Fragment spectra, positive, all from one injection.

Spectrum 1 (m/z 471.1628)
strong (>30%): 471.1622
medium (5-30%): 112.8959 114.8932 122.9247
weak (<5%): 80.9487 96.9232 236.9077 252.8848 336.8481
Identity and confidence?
Best ion formula, uncertain: C20H32KO10+. Another ion of the same compound would help confirm this. Observed at 18 s.

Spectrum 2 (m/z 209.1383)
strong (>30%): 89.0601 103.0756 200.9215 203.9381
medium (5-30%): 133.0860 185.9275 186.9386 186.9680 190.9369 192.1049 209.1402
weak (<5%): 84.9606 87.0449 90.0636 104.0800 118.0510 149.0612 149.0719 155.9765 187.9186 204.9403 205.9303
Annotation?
The ion is C9H21O5+. Some main peaks are unassigned, so the spectrum may be mixed. Observed at 16 s.

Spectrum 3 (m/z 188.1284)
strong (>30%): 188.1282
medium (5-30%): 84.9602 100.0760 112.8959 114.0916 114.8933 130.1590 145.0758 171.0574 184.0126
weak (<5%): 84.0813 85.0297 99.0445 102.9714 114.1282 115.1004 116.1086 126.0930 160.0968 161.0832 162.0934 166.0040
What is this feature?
Best ion formula, uncertain: C9H18NO3+. Observed at 19 s.

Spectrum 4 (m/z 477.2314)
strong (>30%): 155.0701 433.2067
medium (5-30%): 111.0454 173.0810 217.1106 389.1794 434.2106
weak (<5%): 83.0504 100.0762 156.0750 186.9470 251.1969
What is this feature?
Likely formula C22H36O11 ([M+H]+, ion C22H37O11+). This scan alone may not settle the call. Observed at 10 s.
Chance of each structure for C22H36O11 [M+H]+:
  O=C1CCCCC(=O)OCCOCCOC(=O)CCCCC(=O)OCCOCCOCCO1 (in silico): 0.14
  other: 0.86
Assigned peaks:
  433.2067 C20H33O10+ loss of C2H4O
  389.1794 C18H29O9+ loss of C4H8O2
  111.0454 C6H7O2+

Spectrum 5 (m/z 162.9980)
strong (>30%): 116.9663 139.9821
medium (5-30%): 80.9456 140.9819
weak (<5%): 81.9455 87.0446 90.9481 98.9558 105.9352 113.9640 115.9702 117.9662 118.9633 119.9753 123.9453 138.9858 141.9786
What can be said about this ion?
Likely inorganic or metal-containing ion. Observed at 13 s.

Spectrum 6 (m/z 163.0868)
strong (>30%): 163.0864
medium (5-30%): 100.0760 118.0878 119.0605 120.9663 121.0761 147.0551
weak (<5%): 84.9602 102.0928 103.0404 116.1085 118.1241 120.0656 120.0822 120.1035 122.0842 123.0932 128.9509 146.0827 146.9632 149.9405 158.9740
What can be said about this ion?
Likely formula C9H10N2O ([M+H]+, ion C9H11N2O+). Observed at 20 s.

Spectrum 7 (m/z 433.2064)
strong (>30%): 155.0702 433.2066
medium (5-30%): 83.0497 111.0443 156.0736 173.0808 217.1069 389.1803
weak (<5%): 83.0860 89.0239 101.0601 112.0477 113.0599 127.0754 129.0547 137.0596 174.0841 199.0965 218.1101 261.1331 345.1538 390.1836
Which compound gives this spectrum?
Tentatively 1,4,7,14,17,20-hexaoxacyclohexacosane-8,13,21,26-tetrone, O=C1CCCCC(=O)OCCOCCOC(=O)CCCCC(=O)OCCOCCO1 (C20H32O10, [M+H]+). Likely class: Carboxylic acids and derivatives. Observed at 7 s.
Chance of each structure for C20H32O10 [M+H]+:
  1,4,7,14,17,20-hexaoxacyclohexacosane-8,13,21,26-tetrone, O=C1CCCCC(=O)OCCOCCOC(=O)CCCCC(=O)OCCOCCO1: 0.67
  other: 0.33
Assigned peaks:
  433.2066 precursor
  389.1803 C18H29O9+ loss of C2H4O
  217.1069 C10H17O5+
  127.0754 C7H11O2+
  111.0443 C6H7O2+
  83.0497 C5H7O+

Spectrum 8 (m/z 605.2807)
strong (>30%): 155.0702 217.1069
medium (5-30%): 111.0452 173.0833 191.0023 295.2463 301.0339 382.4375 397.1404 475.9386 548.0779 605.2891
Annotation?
Best ion formula, uncertain: C28H45O14+. Observed at 6 s.
Assigned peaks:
  605.2891 precursor
  301.0339 C15H9O7+
  295.2463 C22H31+
  217.1069 C10H17O5+
  191.0023 C2H7O10+
  111.0452 C6H7O2+

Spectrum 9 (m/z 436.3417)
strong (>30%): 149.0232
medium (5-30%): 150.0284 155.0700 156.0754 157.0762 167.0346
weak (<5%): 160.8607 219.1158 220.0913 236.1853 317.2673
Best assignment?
Likely formula C26H42O4 ([M+NH4]+, ion C26H46NO4+). Likely class: Benzene and substituted derivatives. This scan alone may not settle the call. Observed at 13 s.
Chance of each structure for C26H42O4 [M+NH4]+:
  Dinonyl phthalate, CCCCCCCCCOC(=O)c1ccccc1C(=O)OCCCCCCCCC: 0.07
  dinonan-2-yl benzene-1,3-dicarboxylate, CCCCCCCC(C)OC(=O)c1cccc(C(=O)OC(C)CCCCCCC)c1: 0.03
  other: 0.90
Assigned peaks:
  167.0346 C8H7O4+
  149.0232 C8H5O3+

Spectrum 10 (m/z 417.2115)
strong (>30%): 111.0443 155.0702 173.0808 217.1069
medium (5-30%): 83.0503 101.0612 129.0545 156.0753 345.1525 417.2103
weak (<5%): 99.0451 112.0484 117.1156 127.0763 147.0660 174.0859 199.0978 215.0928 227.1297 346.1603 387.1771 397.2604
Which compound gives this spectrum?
Likely formula C20H32O9 ([M+H]+, ion C20H33O9+). Observed at 9 s.
Chance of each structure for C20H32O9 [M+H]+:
  O=C1CCCCC(=O)OCCOCCOC(=O)CCCCC(=O)OCCCCO1 (in silico): 0.12
  CC1CCOC(=O)CCCCC(=O)OCCOCCOC(=O)CCCCC(=O)O1 (in silico): 0.03
  other: 0.85
Assigned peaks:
  417.2103 precursor
  345.1525 C16H25O8+ loss of C4H8O
  217.1069 C10H17O5+
  129.0545 C6H9O3+
  111.0443 C6H7O2+
  101.0612 C5H9O2+
  83.0503 C5H7O+

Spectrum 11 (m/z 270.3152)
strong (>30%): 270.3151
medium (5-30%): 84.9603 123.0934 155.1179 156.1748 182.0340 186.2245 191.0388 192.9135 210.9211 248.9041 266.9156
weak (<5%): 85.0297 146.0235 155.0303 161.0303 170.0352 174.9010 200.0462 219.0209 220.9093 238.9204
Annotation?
The ion is C18H40N+. This scan alone may not settle the call. Observed at 17 s.

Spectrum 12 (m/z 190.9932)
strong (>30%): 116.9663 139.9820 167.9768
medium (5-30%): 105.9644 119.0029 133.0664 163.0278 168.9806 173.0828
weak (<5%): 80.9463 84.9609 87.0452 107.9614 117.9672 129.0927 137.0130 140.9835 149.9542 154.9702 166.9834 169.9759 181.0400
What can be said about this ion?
Likely inorganic or metal-containing ion. Observed at 15 s.

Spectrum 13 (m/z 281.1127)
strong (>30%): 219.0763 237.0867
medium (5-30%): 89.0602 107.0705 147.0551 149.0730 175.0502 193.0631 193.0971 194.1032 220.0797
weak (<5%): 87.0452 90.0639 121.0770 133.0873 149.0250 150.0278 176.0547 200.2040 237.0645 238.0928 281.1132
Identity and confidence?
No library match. Formula candidates: C13H17N2O5+ (score 0.64, explains 90%). Top candidate: [M+H]+ of C13H16N2O5. Assuming C13H17N2O5+: assigned ions: 237.0867 C11H13N2O4+, 219.0763 C11H11N2O3+, 193.0971 C10H13N2O2+, 193.0631 C9H9N2O3+, 175.0502 C9H7N2O2+, 149.0730 C8H9N2O+, 147.0551 C8H7N2O+, 107.0705 C4H11O3+, 89.0602 C4H9O2+. Observed at 9 s.

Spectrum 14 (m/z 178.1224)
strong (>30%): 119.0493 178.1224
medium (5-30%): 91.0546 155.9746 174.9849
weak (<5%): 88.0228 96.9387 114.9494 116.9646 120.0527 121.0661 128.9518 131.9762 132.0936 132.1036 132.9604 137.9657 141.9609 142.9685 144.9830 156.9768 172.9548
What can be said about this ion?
Best ion formula, uncertain: C11H16NO+. Observed at 13 s.
Assigned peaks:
  178.1224 precursor
  119.0493 C8H7O+ loss of C3H9N
  91.0546 C7H7+ loss of C4H9NO

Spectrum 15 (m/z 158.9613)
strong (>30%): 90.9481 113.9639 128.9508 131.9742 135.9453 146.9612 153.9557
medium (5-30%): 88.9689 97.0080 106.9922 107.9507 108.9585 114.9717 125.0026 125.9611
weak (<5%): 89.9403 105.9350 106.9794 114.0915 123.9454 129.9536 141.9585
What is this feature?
Likely inorganic or metal-containing ion. Observed at 12 s.

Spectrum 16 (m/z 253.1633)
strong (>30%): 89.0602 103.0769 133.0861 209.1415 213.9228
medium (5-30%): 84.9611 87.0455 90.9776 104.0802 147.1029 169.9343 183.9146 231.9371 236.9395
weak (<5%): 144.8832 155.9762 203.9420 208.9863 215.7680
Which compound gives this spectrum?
Tentatively 2,5,8,11,14-Pentaoxahexadecan-16-ol, COCCOCCOCCOCCOCCO or a related isomer (C11H24O6, [M+H]+). Observed at 15 s.
Chance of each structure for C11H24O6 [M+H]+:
  2,5,8,11,14-Pentaoxahexadecan-16-ol, COCCOCCOCCOCCOCCO: 0.39
  other: 0.61
Assigned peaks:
  147.1029 C7H15O3+ loss of C4H10O3
  103.0769 C5H11O2+ loss of C6H14O4
  89.0602 C4H9O2+ loss of C7H16O4
  87.0455 C4H7O2+ loss of C7H18O4

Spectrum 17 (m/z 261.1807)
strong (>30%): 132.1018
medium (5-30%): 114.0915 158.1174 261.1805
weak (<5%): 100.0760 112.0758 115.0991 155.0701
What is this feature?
Best ion formula, uncertain: C12H25N2O4+. Observed at 18 s.
Assigned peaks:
  261.1805 precursor
  158.1174 C8H16NO2+ loss of C4H9NO2
  132.1018 C6H14NO2+ loss of C6H11NO2
  114.0915 C6H12NO+ loss of C6H13NO3

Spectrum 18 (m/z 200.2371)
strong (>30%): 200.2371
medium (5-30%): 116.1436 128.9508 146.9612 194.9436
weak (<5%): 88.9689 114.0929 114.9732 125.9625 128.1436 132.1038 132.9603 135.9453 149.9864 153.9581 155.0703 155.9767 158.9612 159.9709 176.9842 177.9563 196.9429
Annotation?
Best ion formula, uncertain: C13H30N+. This scan alone may not settle the call. Observed at 15 s.

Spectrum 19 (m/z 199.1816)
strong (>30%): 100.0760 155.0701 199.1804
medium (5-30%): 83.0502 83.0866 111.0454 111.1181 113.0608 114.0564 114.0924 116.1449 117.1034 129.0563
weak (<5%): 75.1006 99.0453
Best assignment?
Best ion formula, uncertain: C11H23N2O+. This scan alone may not settle the call. Observed at 6 s.
Assigned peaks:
  199.1804 precursor
  117.1034 C5H13N2O+ loss of C6H10
  116.1449 C7H18N+ loss of C4H5NO
  114.0924 C6H12NO+ loss of C5H11N
  111.1181 C8H15+ loss of C3H8N2O
  100.0760 C5H10NO+ loss of C6H13N
  83.0866 C6H11+ loss of C5H12N2O
  83.0502 C5H7O+ loss of C6H16N2

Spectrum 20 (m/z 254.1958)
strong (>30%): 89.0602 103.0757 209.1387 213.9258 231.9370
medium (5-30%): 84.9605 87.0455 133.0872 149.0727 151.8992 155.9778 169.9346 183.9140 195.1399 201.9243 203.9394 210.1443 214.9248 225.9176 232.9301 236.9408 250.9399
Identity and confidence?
Best ion formula, uncertain: C11H28NO5+. Observed at 13 s.
Chance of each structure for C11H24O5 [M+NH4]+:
  1-[2-[2-(2-ethoxyethoxy)ethoxy]ethoxy]-2-methoxyethane, CCOCCOCCOCCOCCOC: 0.12
  other: 0.88
Assigned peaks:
  209.1387 C9H21O5+ loss of C2H7N
  103.0757 C5H11O2+ loss of C6H17NO3
  89.0602 C4H9O2+ loss of C7H19NO3
  87.0455 C4H7O2+ loss of C7H21NO3

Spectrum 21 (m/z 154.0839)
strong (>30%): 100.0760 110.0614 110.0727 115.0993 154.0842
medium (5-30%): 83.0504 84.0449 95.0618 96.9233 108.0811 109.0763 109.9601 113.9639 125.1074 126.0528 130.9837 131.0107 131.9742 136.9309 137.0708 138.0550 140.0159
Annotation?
Best ion formula, uncertain: C6H13NNaO2+. Observed at 20 s.

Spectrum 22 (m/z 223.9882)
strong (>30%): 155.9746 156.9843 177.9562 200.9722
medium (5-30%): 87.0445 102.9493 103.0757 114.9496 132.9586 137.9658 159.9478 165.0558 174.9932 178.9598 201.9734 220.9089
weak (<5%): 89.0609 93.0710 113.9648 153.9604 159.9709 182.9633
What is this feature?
Likely inorganic or metal-containing ion. Observed at 13 s.

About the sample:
Species: Homo sapiens
Instrument: Q Exactive
Preparation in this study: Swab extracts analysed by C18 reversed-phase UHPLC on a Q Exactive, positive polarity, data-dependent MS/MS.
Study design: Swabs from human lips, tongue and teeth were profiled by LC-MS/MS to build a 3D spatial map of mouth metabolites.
Method: C18 RP-UHPLC, Q Exactive, positive mode
Material: mouth swab
Project: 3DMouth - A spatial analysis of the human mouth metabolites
